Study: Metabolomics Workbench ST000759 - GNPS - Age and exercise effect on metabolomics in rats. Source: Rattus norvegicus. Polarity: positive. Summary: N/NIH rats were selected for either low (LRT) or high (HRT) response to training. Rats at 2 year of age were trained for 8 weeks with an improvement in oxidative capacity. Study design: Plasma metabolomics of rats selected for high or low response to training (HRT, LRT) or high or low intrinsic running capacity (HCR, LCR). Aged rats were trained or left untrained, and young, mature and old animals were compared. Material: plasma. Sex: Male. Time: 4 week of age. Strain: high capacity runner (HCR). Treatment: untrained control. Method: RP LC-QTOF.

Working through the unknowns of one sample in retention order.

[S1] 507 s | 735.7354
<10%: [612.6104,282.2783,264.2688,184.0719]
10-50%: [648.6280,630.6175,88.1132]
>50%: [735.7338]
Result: Fragments with one fitting formula: 88.1132 C5H14N+. Candidate ion formulas, none certain: C47H95N2O3+ (63% of fragment height).

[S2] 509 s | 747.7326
<10%: [712.5709,612.6075,600.6094,370.3559,282.2798,262.2502,184.0705]
10-50%: [747.7318 [precursor],648.6299 [C42H82NO3+],369.3495,264.2668]
>50%: [630.6171 [C42H80NO2+]]
Result: A weak lead: Cer 48:3;O2, C48H91NO3, [M+NH4]+.

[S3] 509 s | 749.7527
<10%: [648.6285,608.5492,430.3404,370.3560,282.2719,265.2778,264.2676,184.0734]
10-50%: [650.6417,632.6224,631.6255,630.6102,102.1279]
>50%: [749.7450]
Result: Fragments with one fitting formula: 102.1279 C6H16N+.

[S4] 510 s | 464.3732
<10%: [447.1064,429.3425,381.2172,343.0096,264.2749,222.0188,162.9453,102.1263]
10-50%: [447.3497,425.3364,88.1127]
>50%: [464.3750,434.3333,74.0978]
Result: Ion formula probably C28H50NO4+. This scan alone may not settle the call.

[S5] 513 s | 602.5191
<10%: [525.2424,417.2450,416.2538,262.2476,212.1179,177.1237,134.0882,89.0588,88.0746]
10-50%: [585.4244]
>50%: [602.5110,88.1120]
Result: Fragments with one fitting formula: 89.0588 C4H9O2+, 88.1120 C5H14N+.

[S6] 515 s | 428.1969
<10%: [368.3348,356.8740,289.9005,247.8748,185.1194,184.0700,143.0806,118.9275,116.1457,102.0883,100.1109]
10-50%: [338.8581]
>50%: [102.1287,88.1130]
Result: Fragments with one fitting formula: 102.1287 C6H16N+, 88.1130 C5H14N+. Candidate ion formulas, none certain: C26H26N3O3+ (45% of fragment height).

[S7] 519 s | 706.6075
<10%: [689.5847 [C47H77O3+],671.5876,658.6144,629.5232,580.3669,580.3479,545.4598,370.3518,369.3516 [C27H45+],367.3337 [C27H43+],255.2092 [C19H27+],184.0724]
10-50%: [385.3456 [C27H45O+]]
>50%: [706.6095 [precursor]]
Result: Ion formula probably C47H80NO3+. This scan alone may not settle the call.

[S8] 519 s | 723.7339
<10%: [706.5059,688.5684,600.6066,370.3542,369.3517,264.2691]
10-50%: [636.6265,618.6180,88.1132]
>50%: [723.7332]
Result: Fragments with one fitting formula: 88.1132 C5H14N+. Candidate ion formulas, none certain: C46H95N2O3+ (62% of fragment height).

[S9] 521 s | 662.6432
<10%: [614.6198,282.2815,278.2841,262.2533 [C18H32N+],250.2538]
10-50%: [662.6445 [precursor],626.6236 [C43H80NO+],264.2689 [C18H34N+]]
>50%: [644.6328 [C43H82NO2+]]
Result: A weak lead: Cer 43:2;O2, C43H83NO3, [M+H]+.

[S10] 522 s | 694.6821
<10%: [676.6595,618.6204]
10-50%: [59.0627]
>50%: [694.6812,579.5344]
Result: Reads as inorganic or metal-containing ion.

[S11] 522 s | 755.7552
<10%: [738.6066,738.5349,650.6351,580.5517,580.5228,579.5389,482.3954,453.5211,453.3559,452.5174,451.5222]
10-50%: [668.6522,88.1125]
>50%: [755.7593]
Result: Fragments with one fitting formula: 88.1125 C5H14N+.

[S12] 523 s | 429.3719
<10%: [411.3565,401.3457,373.3115 [C25H41O2+],219.1378 [C14H19O2+],205.1244,201.1301,191.1047,177.0904 [C11H13O2+],163.1113 [C11H15O+],149.0954 [C10H13O+],137.0962 [C9H13O+],88.1117]
10-50%: [165.0909 [C10H13O2+]]
>50%: [429.3745 [precursor]]
Result: The ion is C29H49O2+. Class: Prenol lipids. This scan alone may not settle the call.
Candidates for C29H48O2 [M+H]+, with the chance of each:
24% Cc1c(C)c2c(c(C)c1O)C=CC(C)(CCCC(C)CCCC(C)CCCC(C)C)O2
4% C=C(C)C(CCC(C)CCCC(C)C)CCC1(C)CCc2c(C)c(O)c(C)c(C)c2O1
72% none of these

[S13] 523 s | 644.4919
<10%: [627.4724 [C32H67O11+],626.6187,609.5934,609.5704,343.3124,278.2848 [C19H36N+],264.2686 [C18H34N+],262.2536 [C18H32N+],221.1423,177.1109,133.0859 [C6H13O3+],89.0613]
10-50%: [459.2826 [C20H43O11+]]
>50%: [644.4955 [precursor]]
Result: Ion formula probably C32H70NO11+.

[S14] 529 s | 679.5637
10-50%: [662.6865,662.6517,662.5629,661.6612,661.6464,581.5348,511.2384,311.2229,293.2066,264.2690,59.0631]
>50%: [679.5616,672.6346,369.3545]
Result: Ion formula probably C45H75O4+. This scan alone may not settle the call.

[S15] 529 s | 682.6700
<10%: [665.4638,646.6487 [C43H84NO2+],521.4556,493.4234,465.3941,409.3313,383.3148,328.3212,310.3099,300.2904 [C18H38NO2+],282.2771,264.2665]
10-50%: [664.6583 [C43H86NO3+]]
>50%: [682.6685 [precursor]]
Result: A weak lead: Cer 43:0;O3, C43H87NO4, [M+H]+.

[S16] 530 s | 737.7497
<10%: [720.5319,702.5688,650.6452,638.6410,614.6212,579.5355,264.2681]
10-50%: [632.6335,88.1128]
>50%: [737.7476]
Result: Fragments with one fitting formula: 88.1128 C5H14N+. Candidate ion formulas, none certain: C47H97N2O3+ (57% of fragment height).

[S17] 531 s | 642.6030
<10%: [625.5789]
10-50%: [642.6036 [precursor],341.3051 [C21H41O3+]]
>50%: [607.5649 [C39H75O4+]]
Result: Ion formula probably C39H80NO5+.

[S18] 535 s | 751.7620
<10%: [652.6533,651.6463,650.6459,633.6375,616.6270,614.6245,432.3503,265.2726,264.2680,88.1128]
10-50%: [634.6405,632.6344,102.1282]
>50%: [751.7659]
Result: Fragments with one fitting formula: 102.1282 C6H16N+, 88.1128 C5H14N+. Candidate ion formulas, none certain: C48H99N2O3+ (51% of fragment height).

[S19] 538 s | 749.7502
<10%: [732.6495,731.5888,433.3540,432.3536,282.2805 [C18H36NO+],252.2663,184.0730,102.1274,88.1127]
10-50%: [650.6441 [C42H84NO3+],614.6280,264.2676 [C18H34N+]]
>50%: [749.7465 [precursor],632.6316 [C42H82NO2+]]
Result: Likely the lipid Cer 48:2;O2 (C48H93NO3, [M+NH4]+).

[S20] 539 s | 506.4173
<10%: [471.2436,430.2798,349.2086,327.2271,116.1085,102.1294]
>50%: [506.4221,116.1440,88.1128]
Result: Fragments with one fitting formula: 116.1440 C7H18N+, 88.1128 C5H14N+. Candidate ion formulas, none certain: C31H56NO4+ (53% of fragment height).

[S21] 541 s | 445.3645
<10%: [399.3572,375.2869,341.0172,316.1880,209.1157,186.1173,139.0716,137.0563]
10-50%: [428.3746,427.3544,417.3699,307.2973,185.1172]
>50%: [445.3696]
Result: Precursor loses H2O to 427.3544, CO to 417.3699, CH2O2 to 399.3572.

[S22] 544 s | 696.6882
<10%: [686.6363,660.6627 [C44H86NO2+],581.5427,396.4219 [C26H54NO+],369.3524 [C27H45+],318.3001,311.2218,310.3120,300.2894 [C18H38NO2+],293.2082,282.2805 [C18H36NO+],264.2682]
10-50%: [678.6740 [C44H88NO3+]]
>50%: [696.6846 [precursor]]
Result: A weak lead: Cer 44:0;O3, C44H89NO4, [M+H]+.

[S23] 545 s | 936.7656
10-50%: [919.7392 [C59H99O7+],649.5214 [C43H69O4+],645.4781,637.4778,625.5145,623.5026 [C41H67O4+],617.5151 [C39H69O5+],615.5054,601.5180 [C39H69O4+],599.5032 [C39H67O4+],591.4997 [C37H67O5+],589.4832 [C37H65O5+]]
>50%: [901.7252 [C59H97O6+],575.5034 [C37H67O4+]]
Result: Ion formula probably C59H102NO7+.

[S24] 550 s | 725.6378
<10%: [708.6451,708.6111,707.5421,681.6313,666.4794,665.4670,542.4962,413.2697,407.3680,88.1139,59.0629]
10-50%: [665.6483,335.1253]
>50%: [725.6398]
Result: Ion formula probably C43H85N2O6+. This ion alone may not settle the call.

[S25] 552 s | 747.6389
<10%: [687.6288 [C48H81NO+•],687.5856 [C46H75N2O2+],681.6205 [C46H81O3+],680.6289,641.6259,640.6202,369.3520 [C27H45+],184.0711,102.1279 [C6H16N+],90.0941,89.1158,59.0631]
10-50%: [88.1129 [C5H14N+]]
>50%: [747.6356 [precursor]]
Result: Ion formula probably C49H83N2O3+. This ion alone may not settle the call.

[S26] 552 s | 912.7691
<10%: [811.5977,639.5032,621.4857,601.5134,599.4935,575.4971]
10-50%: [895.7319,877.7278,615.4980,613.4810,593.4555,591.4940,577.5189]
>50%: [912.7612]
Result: The ion is C57H102NO7+.

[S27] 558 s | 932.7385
<10%: [647.5036,635.4670,611.4655,337.2736 [C21H37O3+]]
10-50%: [915.7056 [C59H95O7+],623.5031 [C41H67O4+],613.4808 [C39H65O5+]]
>50%: [932.7327 [precursor],621.4871 [C41H65O4+]]
Result: Ion formula probably C59H98NO7+.

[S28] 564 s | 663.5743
<10%: [645.6161,576.4185,562.4050,551.3258,439.2065,337.2733 [C21H37O3+],277.2157 [C18H29O2+],257.2304,161.1318 [C12H17+]]
10-50%: [607.3902,495.2673,369.3506 [C27H45+],295.2261 [C18H31O3+]]
>50%: [663.5684 [precursor]]
Result: Ion formula probably C45H75O3+. This spectrum alone may not be enough to confirm it.

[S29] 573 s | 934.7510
<10%: [649.5161,647.5009 [C43H67O4+],635.4664,625.5188 [C41H69O4+],621.4874 [C41H65O4+],615.4977 [C39H67O5+],613.4777,339.2892 [C21H39O3+],337.2732]
10-50%: [917.7180 [C59H97O7+]]
>50%: [934.7489 [precursor],623.5021 [C41H67O4+]]
Result: C59H100NO7+; most likely C59H96O7 as [M+NH4]+. No structure assigned.
